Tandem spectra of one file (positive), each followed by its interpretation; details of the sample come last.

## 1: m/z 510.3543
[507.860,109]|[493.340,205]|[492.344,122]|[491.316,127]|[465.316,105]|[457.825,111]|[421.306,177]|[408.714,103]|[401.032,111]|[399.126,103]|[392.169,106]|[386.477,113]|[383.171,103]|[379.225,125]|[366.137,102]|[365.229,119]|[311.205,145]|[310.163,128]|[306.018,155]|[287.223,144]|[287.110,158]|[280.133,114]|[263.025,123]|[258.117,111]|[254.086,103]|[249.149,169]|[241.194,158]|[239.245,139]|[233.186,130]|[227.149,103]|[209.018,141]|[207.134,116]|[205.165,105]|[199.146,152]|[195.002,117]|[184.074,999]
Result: Ion C25H53NO7P+, likely [M+H]+ of C25H52NO7P; structure open. Retention time: 6.9 min.

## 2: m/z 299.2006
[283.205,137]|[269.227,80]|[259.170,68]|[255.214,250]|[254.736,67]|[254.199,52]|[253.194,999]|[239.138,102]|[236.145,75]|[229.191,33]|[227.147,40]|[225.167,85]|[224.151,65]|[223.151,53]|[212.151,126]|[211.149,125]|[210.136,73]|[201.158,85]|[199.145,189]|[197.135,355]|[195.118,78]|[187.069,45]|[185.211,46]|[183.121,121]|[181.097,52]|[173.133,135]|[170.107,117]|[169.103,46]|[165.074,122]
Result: Ion formula C20H27O2+; adduct and structure open. Retention time: 6.8 min.

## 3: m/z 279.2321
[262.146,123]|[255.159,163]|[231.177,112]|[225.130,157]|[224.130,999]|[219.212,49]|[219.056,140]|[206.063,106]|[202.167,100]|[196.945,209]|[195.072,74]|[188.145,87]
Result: Tentative composition C18H31O2+. This scan alone may not settle the call. Some main peaks are unassigned, so the spectrum may be mixed. Retention time: 6.5 min.

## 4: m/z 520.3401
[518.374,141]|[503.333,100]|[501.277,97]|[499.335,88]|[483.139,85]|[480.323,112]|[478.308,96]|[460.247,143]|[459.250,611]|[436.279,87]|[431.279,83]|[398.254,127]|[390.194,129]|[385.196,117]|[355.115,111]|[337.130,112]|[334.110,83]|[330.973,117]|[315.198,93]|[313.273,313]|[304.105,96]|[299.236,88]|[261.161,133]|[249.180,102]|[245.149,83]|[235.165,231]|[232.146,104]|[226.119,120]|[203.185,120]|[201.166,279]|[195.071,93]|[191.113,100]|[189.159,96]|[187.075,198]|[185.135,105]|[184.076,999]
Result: Tentative composition C26H51NO7P+. Retention time: 6.5 min.

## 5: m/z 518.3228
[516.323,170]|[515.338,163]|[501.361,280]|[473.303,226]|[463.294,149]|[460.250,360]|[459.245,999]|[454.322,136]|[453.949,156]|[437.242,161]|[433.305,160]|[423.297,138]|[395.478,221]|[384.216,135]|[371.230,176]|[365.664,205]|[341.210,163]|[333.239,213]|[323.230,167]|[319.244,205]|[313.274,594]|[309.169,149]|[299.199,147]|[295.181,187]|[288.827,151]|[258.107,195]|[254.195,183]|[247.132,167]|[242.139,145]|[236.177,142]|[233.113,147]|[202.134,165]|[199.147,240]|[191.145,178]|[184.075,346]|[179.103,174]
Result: Ion formula C24H50NNaO7P+; adduct and structure open. This scan alone may not settle the call. Retention time: 6.6 min.

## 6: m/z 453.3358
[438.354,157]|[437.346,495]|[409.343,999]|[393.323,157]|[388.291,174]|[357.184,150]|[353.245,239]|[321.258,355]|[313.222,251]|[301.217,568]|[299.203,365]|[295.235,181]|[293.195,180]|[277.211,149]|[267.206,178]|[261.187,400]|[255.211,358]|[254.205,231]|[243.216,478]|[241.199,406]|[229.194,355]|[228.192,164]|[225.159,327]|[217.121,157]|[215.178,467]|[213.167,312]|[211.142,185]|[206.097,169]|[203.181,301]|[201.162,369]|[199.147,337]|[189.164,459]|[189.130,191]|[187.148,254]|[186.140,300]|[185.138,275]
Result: Tentative composition C30H45O3+. Retention time: 6.9 min.

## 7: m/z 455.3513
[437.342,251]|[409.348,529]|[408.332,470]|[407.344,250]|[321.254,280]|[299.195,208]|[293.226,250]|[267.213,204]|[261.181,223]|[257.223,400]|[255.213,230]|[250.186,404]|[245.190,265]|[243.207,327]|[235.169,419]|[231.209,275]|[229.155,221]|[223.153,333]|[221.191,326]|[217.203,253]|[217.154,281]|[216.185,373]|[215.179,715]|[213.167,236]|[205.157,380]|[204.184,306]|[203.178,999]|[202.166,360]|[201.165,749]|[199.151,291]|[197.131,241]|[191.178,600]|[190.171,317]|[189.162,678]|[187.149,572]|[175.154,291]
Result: Ion formula C30H47O3+; adduct and structure open. Retention time: 6.6 min.

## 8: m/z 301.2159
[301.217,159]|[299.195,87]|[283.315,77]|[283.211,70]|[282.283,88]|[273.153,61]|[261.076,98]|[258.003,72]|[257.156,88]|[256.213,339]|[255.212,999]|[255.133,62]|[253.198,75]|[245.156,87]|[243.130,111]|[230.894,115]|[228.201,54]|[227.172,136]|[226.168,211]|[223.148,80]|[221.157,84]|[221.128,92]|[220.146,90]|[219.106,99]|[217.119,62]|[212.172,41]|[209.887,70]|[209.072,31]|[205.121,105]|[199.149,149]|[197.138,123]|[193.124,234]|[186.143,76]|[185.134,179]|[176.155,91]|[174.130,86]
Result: Ion formula C20H29O2+; adduct and structure open. Retention time: 6.5 min.

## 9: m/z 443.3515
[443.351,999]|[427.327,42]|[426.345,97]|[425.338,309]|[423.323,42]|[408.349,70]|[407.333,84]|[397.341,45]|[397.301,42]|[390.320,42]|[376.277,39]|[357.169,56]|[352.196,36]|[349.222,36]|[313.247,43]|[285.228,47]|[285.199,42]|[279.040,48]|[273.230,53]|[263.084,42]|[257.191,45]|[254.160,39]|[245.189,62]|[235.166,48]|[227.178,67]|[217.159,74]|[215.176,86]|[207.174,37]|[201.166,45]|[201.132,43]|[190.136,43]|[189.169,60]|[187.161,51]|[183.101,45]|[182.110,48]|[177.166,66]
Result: Ion formula C29H47O3+; adduct and structure open. Retention time: 6.8 min.

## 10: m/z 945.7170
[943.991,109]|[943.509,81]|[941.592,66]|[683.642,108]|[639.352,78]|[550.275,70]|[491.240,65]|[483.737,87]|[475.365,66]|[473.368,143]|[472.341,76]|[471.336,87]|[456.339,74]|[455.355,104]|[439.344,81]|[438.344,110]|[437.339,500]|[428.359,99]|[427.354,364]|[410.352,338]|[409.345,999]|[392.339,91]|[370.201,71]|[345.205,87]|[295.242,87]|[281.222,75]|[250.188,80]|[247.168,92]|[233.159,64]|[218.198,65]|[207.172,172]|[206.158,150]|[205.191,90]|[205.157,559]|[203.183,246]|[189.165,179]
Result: Ion formula C60H97O8+; adduct and structure open. This ion alone may not settle the call. Retention time: 6.8 min.

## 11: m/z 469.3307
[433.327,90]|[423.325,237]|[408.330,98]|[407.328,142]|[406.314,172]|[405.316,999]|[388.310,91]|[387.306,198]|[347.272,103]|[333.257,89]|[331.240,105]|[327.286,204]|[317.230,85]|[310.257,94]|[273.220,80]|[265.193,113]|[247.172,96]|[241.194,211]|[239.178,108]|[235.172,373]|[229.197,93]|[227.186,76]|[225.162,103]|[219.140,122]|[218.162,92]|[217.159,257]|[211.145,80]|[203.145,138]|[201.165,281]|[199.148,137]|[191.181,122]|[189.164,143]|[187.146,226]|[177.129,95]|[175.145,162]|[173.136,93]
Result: Ion formula C30H45O4+; adduct and structure open. Retention time: 6.8 min.

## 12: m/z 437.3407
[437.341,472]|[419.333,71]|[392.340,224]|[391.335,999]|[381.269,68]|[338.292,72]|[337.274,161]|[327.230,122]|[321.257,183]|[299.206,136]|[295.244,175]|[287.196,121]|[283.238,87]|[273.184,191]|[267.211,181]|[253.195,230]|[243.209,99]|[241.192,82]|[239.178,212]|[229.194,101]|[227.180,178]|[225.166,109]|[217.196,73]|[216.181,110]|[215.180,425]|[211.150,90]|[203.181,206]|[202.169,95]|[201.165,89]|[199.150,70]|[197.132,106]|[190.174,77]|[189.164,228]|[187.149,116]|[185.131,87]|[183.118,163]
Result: Ion formula C30H45O2+; adduct and structure open. This scan alone may not settle the call. Retention time: 6.6 min.
Fragment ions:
- m/z 185.131 C14H17+
- m/z 187.149 C14H19+
- m/z 189.164 C14H21+
- m/z 197.132 C15H17+
- m/z 215.180 C16H23+
- m/z 227.180 C17H23+
- m/z 229.194 C17H25+
- m/z 239.178 C18H23+
- m/z 253.195 C19H25+
- m/z 267.211 C20H27+
- m/z 273.184 C18H25O2+
- m/z 321.257 C24H33+
- m/z 391.335 C29H43+ (loss of CH2O2)
- m/z 437.341 C30H45O2+ (precursor)

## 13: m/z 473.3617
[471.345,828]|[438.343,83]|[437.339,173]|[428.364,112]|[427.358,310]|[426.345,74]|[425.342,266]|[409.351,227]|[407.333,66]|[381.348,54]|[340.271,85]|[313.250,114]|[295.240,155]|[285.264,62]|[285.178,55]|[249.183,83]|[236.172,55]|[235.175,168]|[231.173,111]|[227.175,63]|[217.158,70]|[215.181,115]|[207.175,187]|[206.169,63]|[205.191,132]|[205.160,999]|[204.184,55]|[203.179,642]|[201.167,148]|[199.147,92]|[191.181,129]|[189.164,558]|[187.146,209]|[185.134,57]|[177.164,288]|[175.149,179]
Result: Ion formula C30H49O4+; adduct and structure open. Retention time: 6.8 min.

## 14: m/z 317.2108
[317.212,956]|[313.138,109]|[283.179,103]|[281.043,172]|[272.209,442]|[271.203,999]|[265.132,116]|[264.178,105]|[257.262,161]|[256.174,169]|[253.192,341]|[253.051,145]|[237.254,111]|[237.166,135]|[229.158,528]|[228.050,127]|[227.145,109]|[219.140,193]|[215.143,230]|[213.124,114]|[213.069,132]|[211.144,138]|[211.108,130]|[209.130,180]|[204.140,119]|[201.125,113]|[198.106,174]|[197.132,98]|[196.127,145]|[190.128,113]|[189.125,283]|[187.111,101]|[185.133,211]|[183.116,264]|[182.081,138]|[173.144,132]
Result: Ion C20H29O3+, likely [M+H]+ of C20H28O3; structure open. Some main peaks are unassigned, so the spectrum may be mixed. Retention time: 6.5 min.

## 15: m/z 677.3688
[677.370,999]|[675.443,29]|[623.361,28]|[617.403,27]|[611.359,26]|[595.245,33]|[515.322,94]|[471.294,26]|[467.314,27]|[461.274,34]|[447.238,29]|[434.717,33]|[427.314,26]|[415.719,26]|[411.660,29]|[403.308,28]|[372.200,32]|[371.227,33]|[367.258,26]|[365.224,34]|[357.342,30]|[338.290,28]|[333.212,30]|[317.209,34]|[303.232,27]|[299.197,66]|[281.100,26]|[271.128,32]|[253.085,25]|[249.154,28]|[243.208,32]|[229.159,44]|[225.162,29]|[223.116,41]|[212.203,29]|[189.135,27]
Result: Tentative composition C31H58NaO14+. This ion alone may not settle the call. Retention time: 6.4 min.
Fragment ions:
- m/z 229.159 C16H21O+
- m/z 253.085 C16H13O3+
- m/z 281.100 C12H18NaO6+
- m/z 303.232 C20H31O2+
- m/z 317.209 C18H30NaO3+
- m/z 371.227 C16H35O9+
- m/z 461.274 C23H41O9+
- m/z 515.322 C27H47O9+
- m/z 611.359 C27H56NaO13+ (loss of C4H2O)
- m/z 677.370 C31H58NaO14+ (precursor)

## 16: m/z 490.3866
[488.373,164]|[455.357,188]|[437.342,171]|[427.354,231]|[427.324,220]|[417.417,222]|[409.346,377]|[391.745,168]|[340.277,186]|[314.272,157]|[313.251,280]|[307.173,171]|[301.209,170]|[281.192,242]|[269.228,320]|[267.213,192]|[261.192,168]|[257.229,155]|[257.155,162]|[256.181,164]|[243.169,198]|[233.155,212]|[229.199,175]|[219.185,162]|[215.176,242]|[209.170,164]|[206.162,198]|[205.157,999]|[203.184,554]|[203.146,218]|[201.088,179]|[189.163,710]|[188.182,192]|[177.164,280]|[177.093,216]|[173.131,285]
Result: Tentative composition C30H52NO4+. This scan alone may not settle the call. Retention time: 6.8 min.

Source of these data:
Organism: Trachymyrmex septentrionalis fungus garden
Instrument: maXis
Study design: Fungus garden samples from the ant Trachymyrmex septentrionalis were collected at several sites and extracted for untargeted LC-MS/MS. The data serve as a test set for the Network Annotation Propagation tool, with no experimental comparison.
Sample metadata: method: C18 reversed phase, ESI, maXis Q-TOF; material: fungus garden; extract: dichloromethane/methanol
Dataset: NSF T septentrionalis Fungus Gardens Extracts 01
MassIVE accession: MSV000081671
